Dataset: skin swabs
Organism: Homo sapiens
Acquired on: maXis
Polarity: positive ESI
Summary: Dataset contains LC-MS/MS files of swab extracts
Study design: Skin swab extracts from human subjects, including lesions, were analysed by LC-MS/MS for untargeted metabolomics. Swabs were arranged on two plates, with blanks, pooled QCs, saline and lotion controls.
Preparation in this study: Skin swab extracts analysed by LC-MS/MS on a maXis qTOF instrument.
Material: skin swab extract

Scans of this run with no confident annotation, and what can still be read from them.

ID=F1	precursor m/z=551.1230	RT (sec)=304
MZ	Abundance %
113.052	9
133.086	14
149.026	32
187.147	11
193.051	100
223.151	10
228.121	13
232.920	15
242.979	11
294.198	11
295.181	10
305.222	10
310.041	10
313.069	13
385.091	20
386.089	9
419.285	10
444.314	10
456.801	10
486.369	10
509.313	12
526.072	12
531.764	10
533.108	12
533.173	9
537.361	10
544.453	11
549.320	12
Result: Best ion formula, uncertain: C28H23O12+. A better scan would help confirm this.

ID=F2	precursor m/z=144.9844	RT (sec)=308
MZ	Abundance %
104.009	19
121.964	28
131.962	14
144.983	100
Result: Likely inorganic or metal-containing ion. (p = 0.80)

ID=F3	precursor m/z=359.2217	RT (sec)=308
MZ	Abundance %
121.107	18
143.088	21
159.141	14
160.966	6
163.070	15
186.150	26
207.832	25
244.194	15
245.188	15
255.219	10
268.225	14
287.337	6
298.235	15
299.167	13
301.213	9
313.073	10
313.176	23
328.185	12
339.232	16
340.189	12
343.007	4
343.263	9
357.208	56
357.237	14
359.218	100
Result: Best ion formula, uncertain: C20H32NaO4+. A better scan would help confirm this. Some main peaks are unassigned, so the spectrum may be mixed.

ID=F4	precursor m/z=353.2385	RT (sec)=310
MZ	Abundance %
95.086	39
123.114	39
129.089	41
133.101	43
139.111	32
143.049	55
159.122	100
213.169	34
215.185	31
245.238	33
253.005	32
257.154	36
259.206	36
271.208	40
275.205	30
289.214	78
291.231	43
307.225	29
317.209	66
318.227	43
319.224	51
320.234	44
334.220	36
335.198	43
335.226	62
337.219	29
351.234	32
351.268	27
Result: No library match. No formula scored well. Precursor loses H2O to 335.226.

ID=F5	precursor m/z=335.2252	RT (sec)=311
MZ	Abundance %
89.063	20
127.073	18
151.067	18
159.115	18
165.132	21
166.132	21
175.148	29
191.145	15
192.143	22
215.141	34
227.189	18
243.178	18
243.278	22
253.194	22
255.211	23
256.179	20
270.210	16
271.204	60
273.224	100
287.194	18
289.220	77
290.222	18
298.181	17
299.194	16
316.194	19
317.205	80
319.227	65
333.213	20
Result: Ion formula C20H31O4+; adduct and structure open. A better scan would help confirm this.

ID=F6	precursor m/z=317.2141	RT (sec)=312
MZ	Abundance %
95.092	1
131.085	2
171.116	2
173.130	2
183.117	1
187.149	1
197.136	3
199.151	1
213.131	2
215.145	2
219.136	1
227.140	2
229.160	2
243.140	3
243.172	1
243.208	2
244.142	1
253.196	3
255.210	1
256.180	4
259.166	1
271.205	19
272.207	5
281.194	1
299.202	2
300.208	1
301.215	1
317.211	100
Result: Likely formula C20H28O3 ([M+H]+, ion C20H29O3+). A better scan would help confirm this. (p = 0.75)

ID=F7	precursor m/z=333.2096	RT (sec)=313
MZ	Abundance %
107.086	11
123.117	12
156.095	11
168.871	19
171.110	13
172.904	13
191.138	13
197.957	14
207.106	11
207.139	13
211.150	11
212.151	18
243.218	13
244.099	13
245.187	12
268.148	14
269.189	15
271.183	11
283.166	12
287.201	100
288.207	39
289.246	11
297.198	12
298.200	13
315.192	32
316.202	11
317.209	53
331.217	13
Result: Best ion formula, uncertain: C20H29O4+. A better scan would help confirm this. (p = 0.88)

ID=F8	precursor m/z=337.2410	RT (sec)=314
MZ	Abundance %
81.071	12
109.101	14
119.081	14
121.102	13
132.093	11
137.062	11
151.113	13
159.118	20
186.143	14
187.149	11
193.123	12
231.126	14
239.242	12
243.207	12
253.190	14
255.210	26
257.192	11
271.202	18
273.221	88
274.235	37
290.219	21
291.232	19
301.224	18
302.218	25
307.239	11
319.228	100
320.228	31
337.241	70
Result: Likely formula C20H32O4 ([M+H]+, ion C20H33O4+). A better scan would help confirm this. (p = 0.73)
